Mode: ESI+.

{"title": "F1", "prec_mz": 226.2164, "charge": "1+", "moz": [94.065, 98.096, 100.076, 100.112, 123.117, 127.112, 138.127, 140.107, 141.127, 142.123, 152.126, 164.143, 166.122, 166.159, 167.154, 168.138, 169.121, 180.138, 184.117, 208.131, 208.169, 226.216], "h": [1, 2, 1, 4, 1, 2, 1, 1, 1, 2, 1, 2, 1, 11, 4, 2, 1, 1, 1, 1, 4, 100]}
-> Ion C14H28NO+, likely [M+H]+ of C14H27NO; structure open. (p = 0.85). Observed at 33.7 min.
Peak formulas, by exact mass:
  m/z 94.065 C6H8N+
  m/z 98.096 C6H12N+
  m/z 100.076 C5H10NO+
  m/z 100.112 C6H14N+
  m/z 123.117 C9H15+
  m/z 127.112 C8H15O+ (loss of C6H13N)
  m/z 138.127 C9H16N+ (loss of C5H12O)
  m/z 140.107 C8H14NO+ (loss of C6H14)
  m/z 141.127 C9H17O+ (loss of C5H11N)
  m/z 142.123 C8H16NO+ (loss of C6H12)
  m/z 164.143 C11H18N+ (loss of C3H10O)
  m/z 166.159 C11H20N+ (loss of C3H8O)
  m/z 168.138 C10H18NO+ (loss of C4H10)
  m/z 226.216 precursor

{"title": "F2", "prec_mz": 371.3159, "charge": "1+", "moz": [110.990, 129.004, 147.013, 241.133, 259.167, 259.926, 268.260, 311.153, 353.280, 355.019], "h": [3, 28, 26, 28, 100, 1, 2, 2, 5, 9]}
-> Ion formula C22H43O4+; adduct and structure open. This scan alone may not settle the call. Some main peaks are unassigned, so the spectrum may be mixed. Observed at 32.7 min.

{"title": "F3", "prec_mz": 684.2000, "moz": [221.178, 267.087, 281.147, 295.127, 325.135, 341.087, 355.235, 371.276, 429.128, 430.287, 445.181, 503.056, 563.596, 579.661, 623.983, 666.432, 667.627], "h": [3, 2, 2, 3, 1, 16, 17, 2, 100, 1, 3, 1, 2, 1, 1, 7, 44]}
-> Likely siloxane background ion. This scan alone may not settle the call. (p = 0.93). Observed at 33.1 min.

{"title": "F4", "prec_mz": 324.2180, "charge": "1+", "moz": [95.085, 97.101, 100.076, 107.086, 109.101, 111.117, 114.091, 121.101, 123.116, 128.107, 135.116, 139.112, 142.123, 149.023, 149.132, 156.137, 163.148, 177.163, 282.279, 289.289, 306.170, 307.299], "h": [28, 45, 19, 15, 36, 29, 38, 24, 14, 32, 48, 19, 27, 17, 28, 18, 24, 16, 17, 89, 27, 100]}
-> By mass alone: 163.148 C12H19+, 149.132 C11H17+, 142.123 C8H16NO+, 135.116 C10H15+, 123.116 C9H15+, 121.101 C9H13+, 111.117 C8H15+, 109.101 C8H13+, 107.086 C8H11+, 97.101 C7H13+, 95.085 C7H11+. Observed at 33.1 min.

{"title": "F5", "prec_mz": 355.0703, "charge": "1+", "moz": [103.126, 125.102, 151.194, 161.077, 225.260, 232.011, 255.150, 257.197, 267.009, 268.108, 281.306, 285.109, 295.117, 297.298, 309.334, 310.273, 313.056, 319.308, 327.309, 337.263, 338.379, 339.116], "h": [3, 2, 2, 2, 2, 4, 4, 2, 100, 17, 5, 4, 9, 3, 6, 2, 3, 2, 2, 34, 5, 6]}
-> Likely siloxane background ion. This scan alone may not settle the call. (p = 0.93). Observed at 33.7 min.

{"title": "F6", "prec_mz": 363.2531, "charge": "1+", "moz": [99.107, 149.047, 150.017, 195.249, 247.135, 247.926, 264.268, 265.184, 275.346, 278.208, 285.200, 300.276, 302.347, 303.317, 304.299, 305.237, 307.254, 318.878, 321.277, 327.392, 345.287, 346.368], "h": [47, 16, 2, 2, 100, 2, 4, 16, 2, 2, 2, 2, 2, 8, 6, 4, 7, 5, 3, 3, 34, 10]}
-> Best ion formula, uncertain: C22H35O4+. Observed at 32.1 min.

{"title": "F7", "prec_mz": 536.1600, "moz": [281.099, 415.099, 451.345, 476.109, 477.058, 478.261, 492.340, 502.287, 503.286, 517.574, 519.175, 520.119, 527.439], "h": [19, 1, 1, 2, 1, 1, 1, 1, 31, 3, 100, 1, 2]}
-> Likely siloxane background ion. This scan alone may not settle the call. (p = 0.93). Observed at 33.1 min.

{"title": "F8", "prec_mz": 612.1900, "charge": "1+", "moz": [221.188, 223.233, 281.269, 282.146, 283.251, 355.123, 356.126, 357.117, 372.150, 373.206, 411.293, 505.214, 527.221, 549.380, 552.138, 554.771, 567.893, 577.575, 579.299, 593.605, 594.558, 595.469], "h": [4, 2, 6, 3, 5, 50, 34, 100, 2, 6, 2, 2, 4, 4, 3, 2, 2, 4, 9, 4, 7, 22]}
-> Best ion formula, uncertain: C27H34NO15+. (p = 0.68). Observed at 33.3 min.
Peak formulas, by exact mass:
  m/z 355.123 C13H23O11+
  m/z 356.126 C20H20O6+•
  m/z 357.117 C16H21O9+

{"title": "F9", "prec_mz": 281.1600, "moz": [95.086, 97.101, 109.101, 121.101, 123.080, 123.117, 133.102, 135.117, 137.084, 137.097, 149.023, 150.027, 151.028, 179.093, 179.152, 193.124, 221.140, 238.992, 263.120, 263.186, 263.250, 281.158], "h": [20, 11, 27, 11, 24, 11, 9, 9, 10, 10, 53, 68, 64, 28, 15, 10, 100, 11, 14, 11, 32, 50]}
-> Precursor loses C2H4O2 to 221.140. By mass alone: 97.101 C7H13+. Observed at 32.8 min.

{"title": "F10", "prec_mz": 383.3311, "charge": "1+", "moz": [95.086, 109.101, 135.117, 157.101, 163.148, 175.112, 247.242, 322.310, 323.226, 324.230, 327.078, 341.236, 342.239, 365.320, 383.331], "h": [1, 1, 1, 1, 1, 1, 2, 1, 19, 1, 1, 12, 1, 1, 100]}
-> Ion formula C27H43O+; adduct and structure open. This scan alone may not settle the call. Observed at 32.1 min.

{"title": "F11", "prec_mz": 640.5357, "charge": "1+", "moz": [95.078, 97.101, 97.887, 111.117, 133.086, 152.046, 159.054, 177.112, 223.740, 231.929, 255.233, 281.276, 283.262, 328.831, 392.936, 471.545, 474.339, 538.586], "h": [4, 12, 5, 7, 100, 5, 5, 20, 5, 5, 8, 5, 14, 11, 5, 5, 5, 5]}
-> Tentatively CCCCCCCCCCCCCCCCCCOCCOCCOCCOCCOCCOCCOCCOCCO or a related isomer (C34H70O9, [M+NH4]+). (p = 0.63). Observed at 33.6 min.
Peak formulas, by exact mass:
  m/z 97.101 C7H13+
  m/z 111.117 C8H15+
  m/z 255.233 C16H31O2+
  m/z 283.262 C18H35O2+
Structure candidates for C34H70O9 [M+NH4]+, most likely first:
  63% CCCCCCCCCCCCCCCCCCOCCOCCOCCOCCOCCOCCOCCOCCO
  37% none of these

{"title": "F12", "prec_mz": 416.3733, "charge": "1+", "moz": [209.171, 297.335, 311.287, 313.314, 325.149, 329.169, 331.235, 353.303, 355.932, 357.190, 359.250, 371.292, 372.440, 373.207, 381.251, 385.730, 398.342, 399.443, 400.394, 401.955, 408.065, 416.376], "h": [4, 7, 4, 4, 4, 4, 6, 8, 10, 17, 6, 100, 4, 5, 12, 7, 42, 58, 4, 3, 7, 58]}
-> Best ion formula, uncertain: C24H50NO4+. This scan alone may not settle the call. Some main peaks are unassigned, so the spectrum may be mixed. Observed at 33.0 min.

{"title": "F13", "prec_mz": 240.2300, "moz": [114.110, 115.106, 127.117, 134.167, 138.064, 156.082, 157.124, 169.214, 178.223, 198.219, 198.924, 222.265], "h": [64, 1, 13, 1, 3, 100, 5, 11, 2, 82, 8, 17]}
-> Precursor loses C2H2O to 198.219. Observed at 33.7 min.

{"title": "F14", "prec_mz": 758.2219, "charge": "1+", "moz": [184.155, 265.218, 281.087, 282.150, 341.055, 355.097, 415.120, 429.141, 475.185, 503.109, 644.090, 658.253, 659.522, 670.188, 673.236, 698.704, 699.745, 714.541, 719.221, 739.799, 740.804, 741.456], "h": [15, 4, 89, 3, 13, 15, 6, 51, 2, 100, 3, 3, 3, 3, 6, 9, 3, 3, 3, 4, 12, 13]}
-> Likely siloxane background ion. This scan alone may not settle the call. (p = 0.93). Observed at 34.0 min.

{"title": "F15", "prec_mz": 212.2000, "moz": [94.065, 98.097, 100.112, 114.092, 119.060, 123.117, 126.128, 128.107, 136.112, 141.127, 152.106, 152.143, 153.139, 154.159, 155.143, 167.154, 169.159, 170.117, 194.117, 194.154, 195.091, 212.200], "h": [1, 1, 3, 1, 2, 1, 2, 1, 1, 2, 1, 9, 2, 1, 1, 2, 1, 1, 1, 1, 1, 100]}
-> Ion C13H26NO+, likely [M+H]+ of C13H25NO; structure open. (p = 0.71). Observed at 34.0 min.
Peak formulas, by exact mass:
  m/z 94.065 C6H8N+
  m/z 98.097 C6H12N+
  m/z 100.112 C6H14N+
  m/z 114.092 C6H12NO+ (loss of C7H14)
  m/z 123.117 C9H15+ (loss of C4H11NO)
  m/z 126.128 C8H16N+ (loss of C5H10O)
  m/z 128.107 C7H14NO+ (loss of C6H12)
  m/z 141.127 C9H17O+ (loss of C4H9N)
  m/z 152.143 C10H18N+ (loss of C3H8O)
  m/z 154.159 C10H20N+ (loss of C3H6O)
  m/z 155.143 C10H19O+ (loss of C3H7N)
  m/z 212.200 precursor

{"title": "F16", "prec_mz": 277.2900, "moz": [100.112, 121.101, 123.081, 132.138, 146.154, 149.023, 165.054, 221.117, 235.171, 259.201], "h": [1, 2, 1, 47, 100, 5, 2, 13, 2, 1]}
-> Not annotated. Observed at 32.4 min.

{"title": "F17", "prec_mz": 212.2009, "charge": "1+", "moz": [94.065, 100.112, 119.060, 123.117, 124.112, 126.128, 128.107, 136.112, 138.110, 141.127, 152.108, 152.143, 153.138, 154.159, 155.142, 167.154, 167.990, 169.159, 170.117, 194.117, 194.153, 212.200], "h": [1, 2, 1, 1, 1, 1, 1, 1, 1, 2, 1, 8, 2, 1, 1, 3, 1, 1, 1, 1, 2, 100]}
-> Ion C13H26NO+, likely [M+H]+ of C13H25NO; structure open. (p = 0.70). Observed at 32.5 min.
Peak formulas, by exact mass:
  m/z 94.065 C6H8N+
  m/z 100.112 C6H14N+
  m/z 123.117 C9H15+ (loss of C4H11NO)
  m/z 124.112 C8H14N+ (loss of C5H12O)
  m/z 126.128 C8H16N+ (loss of C5H10O)
  m/z 128.107 C7H14NO+ (loss of C6H12)
  m/z 141.127 C9H17O+ (loss of C4H9N)
  m/z 152.143 C10H18N+ (loss of C3H8O)
  m/z 154.159 C10H20N+ (loss of C3H6O)
  m/z 212.200 precursor

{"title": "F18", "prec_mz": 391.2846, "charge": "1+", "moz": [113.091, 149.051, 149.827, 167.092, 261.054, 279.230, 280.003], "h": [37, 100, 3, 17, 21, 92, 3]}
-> Ion C24H39O4+, likely [M+H]+ of C24H38O4; structure open. Some main peaks are unassigned, so the spectrum may be mixed. Observed at 32.3 min.

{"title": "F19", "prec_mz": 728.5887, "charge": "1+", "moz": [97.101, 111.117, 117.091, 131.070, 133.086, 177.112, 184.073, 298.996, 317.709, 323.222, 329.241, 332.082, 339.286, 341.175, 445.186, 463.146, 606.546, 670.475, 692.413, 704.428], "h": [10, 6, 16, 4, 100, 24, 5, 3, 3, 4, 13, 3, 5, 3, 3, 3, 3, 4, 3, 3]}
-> Tentatively CCCCCCCCCCCCCCCCCCOCCOCCOCCOCCOCCOCCOCCOCCOCCOCCO or a related isomer (C38H78O11, [M+NH4]+). (p = 0.60). Observed at 32.3 min.
Peak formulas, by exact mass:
  m/z 97.101 C7H13+
  m/z 111.117 C8H15+
  m/z 117.091 C6H13O2+
Structure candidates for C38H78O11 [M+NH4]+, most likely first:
  60% CCCCCCCCCCCCCCCCCCOCCOCCOCCOCCOCCOCCOCCOCCOCCOCCO
  40% none of these

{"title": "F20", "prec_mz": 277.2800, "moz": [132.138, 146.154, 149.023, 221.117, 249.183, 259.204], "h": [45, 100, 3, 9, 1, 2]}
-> Unknown. Observed at 33.4 min.

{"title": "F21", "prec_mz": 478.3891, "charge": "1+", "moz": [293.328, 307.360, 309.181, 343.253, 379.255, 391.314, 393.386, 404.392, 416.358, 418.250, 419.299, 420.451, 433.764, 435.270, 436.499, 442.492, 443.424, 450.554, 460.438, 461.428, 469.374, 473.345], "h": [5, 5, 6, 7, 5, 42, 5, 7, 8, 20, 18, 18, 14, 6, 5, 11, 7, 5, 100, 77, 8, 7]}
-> Best ion formula, uncertain: C29H52NO4+. Some main peaks are unassigned, so the spectrum may be mixed. Observed at 33.0 min.

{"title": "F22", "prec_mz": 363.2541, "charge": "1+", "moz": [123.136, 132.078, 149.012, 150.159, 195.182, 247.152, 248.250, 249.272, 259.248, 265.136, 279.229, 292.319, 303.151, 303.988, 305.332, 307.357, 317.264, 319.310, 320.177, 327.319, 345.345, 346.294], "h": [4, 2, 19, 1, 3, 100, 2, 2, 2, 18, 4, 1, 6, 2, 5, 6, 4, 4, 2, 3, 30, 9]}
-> Ion formula C22H35O4+; adduct and structure open. This scan alone may not settle the call. Some main peaks are unassigned, so the spectrum may be mixed. Observed at 33.2 min.

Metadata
Organism or sample type: Mus musculus; MERS coronavirus
Instrument: LTQ Orbitrap Velos
Treatment: icMERS-CoV MA1 infection, 5x10^4 pfu
Method: lipidomics LC-MS/MS positive mode, LTQ Orbitrap Velos, HSS T3
Strain: C57BL/6J-hDPP4
Material: lung
Dose: 5x10^4 pfu
Time: day 7
Project: Mouse lung lipidome response to an icMERS coronavirus MM001
Tags: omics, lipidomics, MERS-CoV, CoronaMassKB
